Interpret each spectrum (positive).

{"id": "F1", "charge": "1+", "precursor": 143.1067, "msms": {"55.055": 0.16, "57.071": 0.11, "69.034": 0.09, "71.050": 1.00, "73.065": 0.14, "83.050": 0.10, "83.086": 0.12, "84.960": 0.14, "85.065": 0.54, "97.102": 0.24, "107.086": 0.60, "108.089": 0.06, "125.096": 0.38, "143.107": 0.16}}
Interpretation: Ion C8H15O2+, likely [M+H]+ of C8H14O2; structure open. Eluted at 54 s.
Fragment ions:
  m/z 55.055 C4H7+ (loss of C4H8O2)
  m/z 57.071 C4H9+ (loss of C4H6O2)
  m/z 69.034 C4H5O+ (loss of C4H10O)
  m/z 71.050 C4H7O+ (loss of C4H8O)
  m/z 73.065 C4H9O+ (loss of C4H6O)
  m/z 83.050 C5H7O+ (loss of C3H8O)
  m/z 83.086 C6H11+ (loss of C2H4O2)
  m/z 85.065 C5H9O+ (loss of C3H6O)
  m/z 97.102 C7H13+ (loss of CH2O2)
  m/z 107.086 C8H11+ (loss of 2 H2O)
  m/z 125.096 C8H13O+ (loss of H2O)
  m/z 143.107 C8H15O2+ precursor

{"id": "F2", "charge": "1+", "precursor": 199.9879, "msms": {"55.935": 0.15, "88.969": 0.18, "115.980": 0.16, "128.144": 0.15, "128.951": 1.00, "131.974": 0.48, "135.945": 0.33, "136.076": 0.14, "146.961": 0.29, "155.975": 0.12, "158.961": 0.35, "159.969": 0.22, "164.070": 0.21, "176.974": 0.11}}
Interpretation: Likely inorganic or metal-containing ion. Eluted at 55 s.

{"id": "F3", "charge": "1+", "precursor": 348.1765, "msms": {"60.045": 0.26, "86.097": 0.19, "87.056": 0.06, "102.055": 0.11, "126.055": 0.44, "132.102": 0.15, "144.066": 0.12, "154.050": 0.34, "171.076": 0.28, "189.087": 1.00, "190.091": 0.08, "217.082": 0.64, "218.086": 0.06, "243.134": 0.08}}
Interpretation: Tentatively Ser-Glu-Ile, CCC(C)C(NC(=O)C(CCC(=O)O)NC(=O)C(N)CO)C(=O)O or a related isomer (C14H25N3O7, [M+H]+). Likely class: Carboxylic acids and derivatives. Eluted at 55 s.
Possible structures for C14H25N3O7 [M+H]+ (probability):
  Ser-Glu-Leu, CC(C)CC(NC(=O)C(CCC(=O)O)NC(=O)C(N)CO)C(=O)O (24%)
  Ser-Glu-Ile, CCC(C)C(NC(=O)C(CCC(=O)O)NC(=O)C(N)CO)C(=O)O (7%)
  something else (69%)
Fragment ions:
  m/z 60.045 C2H6NO+
  m/z 86.097 C5H12N+
  m/z 87.056 C3H7N2O+
  m/z 102.055 C4H8NO2+
  m/z 126.055 C6H8NO2+
  m/z 132.102 C6H14NO2+
  m/z 144.066 C6H10NO3+
  m/z 154.050 C7H8NO3+
  m/z 171.076 C7H11N2O3+
  m/z 189.087 C7H13N2O4+
  m/z 217.082 C8H13N2O5+
  m/z 243.134 C11H19N2O4+

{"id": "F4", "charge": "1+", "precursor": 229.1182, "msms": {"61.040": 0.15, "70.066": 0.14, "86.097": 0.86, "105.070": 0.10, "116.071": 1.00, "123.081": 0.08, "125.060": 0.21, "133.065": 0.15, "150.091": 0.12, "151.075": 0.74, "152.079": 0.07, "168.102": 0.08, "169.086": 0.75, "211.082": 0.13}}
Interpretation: Ion C10H17N2O4+, likely [M+H]+ of C10H16N2O4; structure open. Eluted at 56 s.
Fragment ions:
  m/z 70.066 C4H8N+
  m/z 86.097 C5H12N+
  m/z 105.070 C8H9+
  m/z 116.071 C5H10NO2+
  m/z 123.081 C8H11O+
  m/z 125.060 C7H9O2+
  m/z 133.065 C9H9O+ (loss of CH8N2O3)
  m/z 150.091 C9H12NO+ (loss of CH5NO3)
  m/z 151.075 C9H11O2+ (loss of CH6N2O2)
  m/z 168.102 C9H14NO2+ (loss of CH3NO2)
  m/z 169.086 C9H13O3+ (loss of CH4N2O)

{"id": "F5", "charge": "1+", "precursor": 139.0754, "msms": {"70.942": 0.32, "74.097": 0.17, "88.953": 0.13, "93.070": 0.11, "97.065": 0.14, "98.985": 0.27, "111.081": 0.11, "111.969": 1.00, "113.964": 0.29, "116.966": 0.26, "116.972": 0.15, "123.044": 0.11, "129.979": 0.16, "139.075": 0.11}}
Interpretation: Best ion formula, uncertain: C8H11O2+. This ion alone may not settle the call. Much of the strong signal is not assigned to this ion. Eluted at 57 s.

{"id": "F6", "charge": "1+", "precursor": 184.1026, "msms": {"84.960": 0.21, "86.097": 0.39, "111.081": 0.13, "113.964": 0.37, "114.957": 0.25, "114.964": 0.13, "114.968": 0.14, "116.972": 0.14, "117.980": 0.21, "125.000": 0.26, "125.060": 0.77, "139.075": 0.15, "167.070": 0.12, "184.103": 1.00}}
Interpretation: No annotation. Eluted at 57 s.

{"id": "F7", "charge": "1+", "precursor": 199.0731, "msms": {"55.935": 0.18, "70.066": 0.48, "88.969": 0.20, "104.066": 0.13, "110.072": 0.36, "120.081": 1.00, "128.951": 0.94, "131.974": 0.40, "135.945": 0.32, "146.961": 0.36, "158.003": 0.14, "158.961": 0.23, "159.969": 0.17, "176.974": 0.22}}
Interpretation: Likely calcium adduct ion: CaC5H16N2O2Na+. Eluted at 58 s.

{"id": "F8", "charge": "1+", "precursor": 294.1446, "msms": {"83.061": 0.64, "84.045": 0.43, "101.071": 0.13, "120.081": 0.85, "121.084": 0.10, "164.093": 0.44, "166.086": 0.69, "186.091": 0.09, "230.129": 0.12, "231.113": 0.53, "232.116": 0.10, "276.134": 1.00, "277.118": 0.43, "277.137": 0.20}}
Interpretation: Tentatively Gln-Phe, NC(=O)CCC(N)C(=O)NC(Cc1ccccc1)C(=O)O or a related isomer (C14H19N3O4, [M+H]+). Likely class: Carboxylic acids and derivatives. Eluted at 59 s.
Possible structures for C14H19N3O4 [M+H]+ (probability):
  Gln-Phe, NC(=O)CCC(N)C(=O)NC(Cc1ccccc1)C(=O)O (67%)
  something else (33%)
Fragment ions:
  m/z 83.061 C4H7N2+
  m/z 84.045 C4H6NO+
  m/z 101.071 C4H9N2O+
  m/z 120.081 C8H10N+
  m/z 166.086 C9H12NO2+
  m/z 186.091 C12H12NO+
  m/z 230.129 C13H16N3O+ (loss of CH2O2 + H2O)
  m/z 231.113 C13H15N2O2+ (loss of CH5NO2)
  m/z 276.134 C14H18N3O3+ (loss of H2O)
  m/z 277.118 C14H17N2O4+ (loss of NH3)

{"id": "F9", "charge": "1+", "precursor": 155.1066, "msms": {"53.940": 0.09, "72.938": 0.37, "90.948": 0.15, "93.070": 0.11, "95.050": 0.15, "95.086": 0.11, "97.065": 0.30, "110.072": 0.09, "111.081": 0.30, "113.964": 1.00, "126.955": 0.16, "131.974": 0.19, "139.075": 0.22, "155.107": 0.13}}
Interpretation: Ion C9H15O2+, likely [M+H]+ of C9H14O2; structure open. Much of the strong signal is not assigned to this ion. Eluted at 59 s.

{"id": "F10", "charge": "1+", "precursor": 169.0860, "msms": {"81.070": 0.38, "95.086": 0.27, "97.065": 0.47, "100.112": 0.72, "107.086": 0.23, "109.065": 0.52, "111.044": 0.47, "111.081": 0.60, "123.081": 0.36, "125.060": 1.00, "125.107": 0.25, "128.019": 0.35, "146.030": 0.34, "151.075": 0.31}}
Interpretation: Ion C9H13O3+, likely [M+H]+ of C9H12O3; structure open. Eluted at 59 s.
Possible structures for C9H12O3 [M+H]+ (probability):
  methylhexahydrophthalic anhydride, CC12CCCCC1C(=O)OC2=O (7%)
  3-(2,5-dimethyl-3-oxofuran-2-yl)propanal, CC1=CC(=O)C(C)(CCC=O)O1 (5%)
  something else (88%)
Fragment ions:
  m/z 81.070 C6H9+ (loss of C3H4O3)
  m/z 95.086 C7H11+ (loss of C2H2O3)
  m/z 97.065 C6H9O+ (loss of C3H4O2)
  m/z 107.086 C8H11+ (loss of CH2O3)
  m/z 109.065 C7H9O+ (loss of C2H4O2)
  m/z 111.044 C6H7O2+ (loss of C3H6O)
  m/z 111.081 C7H11O+ (loss of C2H2O2)
  m/z 123.081 C8H11O+ (loss of CH2O2)
  m/z 125.060 C7H9O2+ (loss of C2H4O)
  m/z 151.075 C9H11O2+ (loss of H2O)

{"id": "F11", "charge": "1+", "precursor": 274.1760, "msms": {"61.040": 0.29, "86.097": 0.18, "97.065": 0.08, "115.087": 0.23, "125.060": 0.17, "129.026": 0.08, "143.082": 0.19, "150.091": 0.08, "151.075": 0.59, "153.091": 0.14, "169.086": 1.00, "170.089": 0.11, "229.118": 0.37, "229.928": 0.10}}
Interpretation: Ion C12H24N3O4+, likely [M+H]+ of C12H23N3O4; structure open. Likely class: Carboxylic acids and derivatives. A better scan would help confirm this. Eluted at 60 s.
Possible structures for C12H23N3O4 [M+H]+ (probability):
  COC(=O)C(CCC(N)=O)NC(=O)C(N)CC(C)C (in silico) (10%)
  CCC(C)C(N)C(=O)NC(CCC(N)=O)C(=O)OC (in silico) (4%)
  something else (86%)
Fragment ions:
  m/z 86.097 C5H12N+
  m/z 97.065 C6H9O+
  m/z 115.087 C5H11N2O+
  m/z 125.060 C7H9O2+
  m/z 143.082 C6H11N2O2+
  m/z 150.091 C9H12NO+
  m/z 151.075 C9H11O2+
  m/z 153.091 C9H13O2+
  m/z 169.086 C9H13O3+
  m/z 229.118 C10H17N2O4+ (loss of C2H7N)

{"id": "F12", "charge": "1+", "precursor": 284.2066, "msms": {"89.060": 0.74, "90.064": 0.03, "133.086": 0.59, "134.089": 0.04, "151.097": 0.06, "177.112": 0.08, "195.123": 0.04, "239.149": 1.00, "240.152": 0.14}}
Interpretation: Tentatively 3,6,9,12,15-Pentaoxaheptadecan-1-ol, CCOCCOCCOCCOCCOCCO (C12H26O6, [M+NH4]+). Likely class: Organooxygen compounds. Eluted at 61 s.
Possible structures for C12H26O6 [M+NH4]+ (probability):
  3,6,9,12,15-Pentaoxaheptadecan-1-ol, CCOCCOCCOCCOCCOCCO (55%)
  something else (45%)
Fragment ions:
  m/z 89.060 C4H9O2+
  m/z 133.086 C6H13O3+
  m/z 151.097 C6H15O4+
  m/z 195.123 C8H19O5+ (loss of C4H11NO)
  m/z 239.149 C10H23O6+ (loss of C2H7N)

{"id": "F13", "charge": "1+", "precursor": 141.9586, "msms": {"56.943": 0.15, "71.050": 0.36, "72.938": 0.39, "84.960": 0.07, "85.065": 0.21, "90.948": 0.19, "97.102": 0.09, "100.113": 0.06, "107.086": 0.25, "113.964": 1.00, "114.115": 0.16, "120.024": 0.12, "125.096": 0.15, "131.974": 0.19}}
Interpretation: Likely iron adduct ion: FeC3H4NO2+. Eluted at 63 s.

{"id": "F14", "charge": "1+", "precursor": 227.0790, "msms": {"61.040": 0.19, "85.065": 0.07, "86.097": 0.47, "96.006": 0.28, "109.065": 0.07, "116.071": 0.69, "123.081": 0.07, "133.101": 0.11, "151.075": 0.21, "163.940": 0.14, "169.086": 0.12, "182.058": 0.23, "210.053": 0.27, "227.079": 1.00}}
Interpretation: Tentatively Tryptophan, NC(Cc1c[nH]c2ccccc12)C(=O)O (C11H12N2O2, [M+Na]+). Likely class: Indoles and derivatives. Eluted at 63 s.
Possible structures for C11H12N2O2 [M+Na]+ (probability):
  Tryptophan, NC(Cc1c[nH]c2ccccc12)C(=O)O (57%)
  Isotryptophan, NC(Cc1cc2ccccc2[nH]1)C(=O)O (4%)
  something else (39%)
Fragment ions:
  m/z 85.065 C5H9O+
  m/z 96.006 C2H3NNaO2+
  m/z 109.065 C7H9O+
  m/z 116.071 C5H10NO2+
  m/z 123.081 C8H11O+
  m/z 151.075 C9H11O2+ (loss of C2HN2Na)
  m/z 169.086 C10H12NNa+•
  m/z 182.058 C10H9NNaO+ (loss of CH3NO)
  m/z 210.053 C11H9NNaO2+ (loss of NH3)
  m/z 227.079 C11H12N2NaO2+ precursor

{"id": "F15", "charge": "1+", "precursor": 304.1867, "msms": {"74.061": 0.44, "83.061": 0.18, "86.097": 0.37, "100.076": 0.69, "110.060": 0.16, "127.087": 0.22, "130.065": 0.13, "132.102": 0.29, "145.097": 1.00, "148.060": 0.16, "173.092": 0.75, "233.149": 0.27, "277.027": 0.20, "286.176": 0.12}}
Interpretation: Tentatively Ala-Thr-Leu, CC(C)CC(NC(=O)C(NC(=O)C(C)N)C(C)O)C(=O)O or a related isomer (C13H25N3O5, [M+H]+). Likely class: Polypeptides. Eluted at 64 s.
Possible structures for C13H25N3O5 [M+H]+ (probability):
  Ala-Thr-Leu, CC(C)CC(NC(=O)C(NC(=O)C(C)N)C(C)O)C(=O)O (27%)
  Ala-Thr-Ile, CCC(C)C(NC(=O)C(NC(=O)C(C)N)C(C)O)C(=O)O (7%)
  something else (66%)
Fragment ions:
  m/z 74.061 C3H8NO+
  m/z 83.061 C4H7N2+
  m/z 86.097 C5H12N+
  m/z 100.076 C5H10NO+
  m/z 110.060 C6H8NO+
  m/z 127.087 C6H11N2O+
  m/z 130.065 C9H8N+
  m/z 132.102 C6H14NO2+
  m/z 145.097 C6H13N2O2+
  m/z 148.060 C5H10NO4+
  m/z 173.092 C7H13N2O3+
  m/z 233.149 C10H21N2O4+ (loss of C3H5NO)
  m/z 286.176 C13H24N3O4+ (loss of H2O)

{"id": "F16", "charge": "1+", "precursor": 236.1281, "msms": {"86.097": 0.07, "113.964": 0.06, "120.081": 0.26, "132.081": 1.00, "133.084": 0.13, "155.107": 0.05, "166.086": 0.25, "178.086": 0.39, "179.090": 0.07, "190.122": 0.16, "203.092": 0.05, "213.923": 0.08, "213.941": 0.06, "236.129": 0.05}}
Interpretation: Tentatively 2-(3-oxobutylamino)-3-phenylpropanoic acid, CC(=O)CCNC(Cc1ccccc1)C(=O)O (C13H17NO3, [M+H]+). Likely class: Carboxylic acids and derivatives. Eluted at 65 s.
Possible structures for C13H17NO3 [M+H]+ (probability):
  2-(3-oxobutylamino)-3-phenylpropanoic acid, CC(=O)CCNC(Cc1ccccc1)C(=O)O (51%)
  something else (49%)
Fragment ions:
  m/z 86.097 C5H12N+
  m/z 120.081 C8H10N+
  m/z 132.081 C9H10N+
  m/z 155.107 C9H15O2+ (loss of C4H3NO)
  m/z 166.086 C9H12NO2+ (loss of C4H6O)
  m/z 178.086 C10H12NO2+ (loss of C3H6O)
  m/z 190.122 C12H16NO+ (loss of CH2O2)
  m/z 236.129 C13H18NO3+ precursor

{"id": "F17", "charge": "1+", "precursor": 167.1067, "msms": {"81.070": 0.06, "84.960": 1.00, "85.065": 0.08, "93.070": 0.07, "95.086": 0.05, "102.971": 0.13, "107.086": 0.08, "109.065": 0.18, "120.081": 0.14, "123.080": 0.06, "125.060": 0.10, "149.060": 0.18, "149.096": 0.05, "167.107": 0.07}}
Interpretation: Mass differences fit C3H6 to 125.060. Fragments with one fitting formula: 149.096 C10H13O+, 125.060 C7H9O2+, 123.080 C8H11O+, 120.081 C8H10N+, 109.065 C7H9O+, 107.086 C8H11+, 93.070 C7H9+, 85.065 C5H9O+, 81.070 C6H9+. Eluted at 67 s.

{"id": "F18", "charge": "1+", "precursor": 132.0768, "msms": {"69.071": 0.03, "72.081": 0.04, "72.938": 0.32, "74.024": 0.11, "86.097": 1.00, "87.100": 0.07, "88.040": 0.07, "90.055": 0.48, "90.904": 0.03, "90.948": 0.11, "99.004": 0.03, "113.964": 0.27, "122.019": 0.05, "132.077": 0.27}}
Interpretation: Composition C4H10N3O2+; not identified further. Much of the strong signal is not assigned to this ion. Eluted at 67 s.

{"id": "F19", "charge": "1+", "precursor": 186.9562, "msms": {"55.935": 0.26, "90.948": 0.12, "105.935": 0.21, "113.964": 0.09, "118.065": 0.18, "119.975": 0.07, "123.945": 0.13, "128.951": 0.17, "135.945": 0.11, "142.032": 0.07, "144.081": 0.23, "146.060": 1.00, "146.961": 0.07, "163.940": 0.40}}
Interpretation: Likely inorganic or metal-containing ion. Eluted at 67 s.

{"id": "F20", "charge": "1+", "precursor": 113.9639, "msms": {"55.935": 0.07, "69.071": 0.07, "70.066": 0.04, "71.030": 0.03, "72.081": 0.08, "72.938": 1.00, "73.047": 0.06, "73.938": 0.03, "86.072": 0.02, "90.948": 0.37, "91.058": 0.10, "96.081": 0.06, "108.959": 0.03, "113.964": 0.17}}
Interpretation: Likely iron adduct ion: FeC2H4NO+. Eluted at 68 s.

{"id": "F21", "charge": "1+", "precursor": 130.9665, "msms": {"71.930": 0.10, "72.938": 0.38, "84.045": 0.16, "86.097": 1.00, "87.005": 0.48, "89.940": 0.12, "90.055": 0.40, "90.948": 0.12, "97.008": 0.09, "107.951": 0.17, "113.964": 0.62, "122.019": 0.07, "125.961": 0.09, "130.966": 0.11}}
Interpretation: Likely iron adduct ion: FeC2H5NO2+. Eluted at 69 s.

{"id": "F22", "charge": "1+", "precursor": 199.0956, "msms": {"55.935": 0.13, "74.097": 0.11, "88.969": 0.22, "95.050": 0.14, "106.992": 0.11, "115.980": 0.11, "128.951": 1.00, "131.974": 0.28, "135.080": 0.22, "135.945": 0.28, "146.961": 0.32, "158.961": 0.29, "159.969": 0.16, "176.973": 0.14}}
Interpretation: Mass differences fit CH2O2 + H2O to 135.080. Fragments with one fitting formula: 135.080 C9H11O+, 95.050 C6H7O+. Eluted at 69 s.

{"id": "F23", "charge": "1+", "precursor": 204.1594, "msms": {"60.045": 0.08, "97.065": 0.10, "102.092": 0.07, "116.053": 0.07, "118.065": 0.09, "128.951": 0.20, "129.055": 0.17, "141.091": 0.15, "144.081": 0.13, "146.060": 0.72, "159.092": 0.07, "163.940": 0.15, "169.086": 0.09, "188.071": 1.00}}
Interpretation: Best ion formula, uncertain: C10H22NO3+. A better scan would help confirm this. Much of the strong signal is not assigned to this ion. Eluted at 70 s.

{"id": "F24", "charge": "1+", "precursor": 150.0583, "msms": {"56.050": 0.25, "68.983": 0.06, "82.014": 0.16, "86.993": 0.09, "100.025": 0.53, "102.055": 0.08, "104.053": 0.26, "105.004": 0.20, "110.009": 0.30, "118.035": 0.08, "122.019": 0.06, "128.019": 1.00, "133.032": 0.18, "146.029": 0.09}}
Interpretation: Best ion formula, uncertain: C5H12NO2S+. May be an in-source fragment. Much of the strong signal is not assigned to this ion. Eluted at 71 s.

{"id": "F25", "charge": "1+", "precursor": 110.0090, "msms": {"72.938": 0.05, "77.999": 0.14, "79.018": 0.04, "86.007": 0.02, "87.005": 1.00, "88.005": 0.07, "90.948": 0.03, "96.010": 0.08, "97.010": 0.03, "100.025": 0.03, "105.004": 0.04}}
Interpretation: Likely magnesium adduct ion: MgC3H4NO2+. Eluted at 72 s.

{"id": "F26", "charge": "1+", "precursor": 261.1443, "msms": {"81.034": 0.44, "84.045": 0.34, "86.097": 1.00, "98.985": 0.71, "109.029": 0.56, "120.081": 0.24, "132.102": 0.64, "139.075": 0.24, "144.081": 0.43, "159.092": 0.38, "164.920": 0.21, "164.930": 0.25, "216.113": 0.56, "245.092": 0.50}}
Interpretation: [M+H]+ of C11H20N2O5; probably gamma-Glutamylleucine, CC(C)CC(NC(=O)CCC(N)C(=O)O)C(=O)O or a near isomer. Likely class: Carboxylic acids and derivatives. A better scan would help confirm this. Eluted at 73 s.
Possible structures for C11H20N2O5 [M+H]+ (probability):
  gamma-Glutamylleucine, CC(C)CC(NC(=O)CCC(N)C(=O)O)C(=O)O (47%)
  gamma-Glu-Ile, CCC(C)C(NC(=O)CCC(N)C(=O)O)C(=O)O (12%)
  something else (41%)
Fragment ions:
  m/z 81.034 C5H5O+
  m/z 84.045 C4H6NO+
  m/z 86.097 C5H12N+
  m/z 109.029 C6H5O2+
  m/z 120.081 C8H10N+
  m/z 132.102 C6H14NO2+
  m/z 139.075 C8H11O2+
  m/z 144.081 C10H10N+
  m/z 159.092 C10H11N2+

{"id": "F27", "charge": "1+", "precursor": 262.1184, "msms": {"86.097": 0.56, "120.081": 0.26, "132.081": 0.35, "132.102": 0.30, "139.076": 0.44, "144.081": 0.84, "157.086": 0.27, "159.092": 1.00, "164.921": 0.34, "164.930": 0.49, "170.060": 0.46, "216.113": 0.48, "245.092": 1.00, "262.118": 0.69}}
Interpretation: [M+H]+ of C13H15N3O3; probably Trp-gly, NC(Cc1c[nH]c2ccccc12)C(=O)NCC(=O)O or a near isomer. Likely class: Carboxylic acids and derivatives. Eluted at 73 s.
Possible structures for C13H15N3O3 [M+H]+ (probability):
  Trp-gly, NC(Cc1c[nH]c2ccccc12)C(=O)NCC(=O)O (84%)
  something else (16%)
Fragment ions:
  m/z 86.097 C5H12N+
  m/z 120.081 C8H10N+
  m/z 132.081 C9H10N+
  m/z 139.076 C8H11O2+
  m/z 144.081 C10H10N+
  m/z 157.086 C8H13O3+
  m/z 159.092 C10H11N2+
  m/z 170.060 C11H8NO+ (loss of C2H8N2O2)
  m/z 216.113 C12H14N3O+ (loss of CH2O2)
  m/z 245.092 C13H13N2O3+ (loss of NH3)
  m/z 262.118 C13H16N3O3+ precursor

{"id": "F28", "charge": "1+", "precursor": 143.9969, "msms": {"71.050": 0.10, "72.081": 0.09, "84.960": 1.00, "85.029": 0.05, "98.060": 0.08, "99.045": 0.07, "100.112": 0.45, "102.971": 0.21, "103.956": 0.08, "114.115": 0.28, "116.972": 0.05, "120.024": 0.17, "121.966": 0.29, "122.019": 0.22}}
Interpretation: Likely inorganic or metal-containing ion. A better scan would help confirm this. Eluted at 73 s.

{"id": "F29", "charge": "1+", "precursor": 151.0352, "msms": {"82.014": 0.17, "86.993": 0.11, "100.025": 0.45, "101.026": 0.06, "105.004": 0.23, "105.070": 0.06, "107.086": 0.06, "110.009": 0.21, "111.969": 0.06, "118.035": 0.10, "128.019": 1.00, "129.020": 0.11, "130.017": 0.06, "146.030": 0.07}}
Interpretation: Likely magnesium adduct ion: MgC5H7N2O2+. Eluted at 74 s.

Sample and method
Source: Homo sapiens
Mass spectrometer: Q Exactive
Study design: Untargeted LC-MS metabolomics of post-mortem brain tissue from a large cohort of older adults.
Material: brain tissue
Dataset: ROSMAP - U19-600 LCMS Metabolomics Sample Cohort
Tags: brain
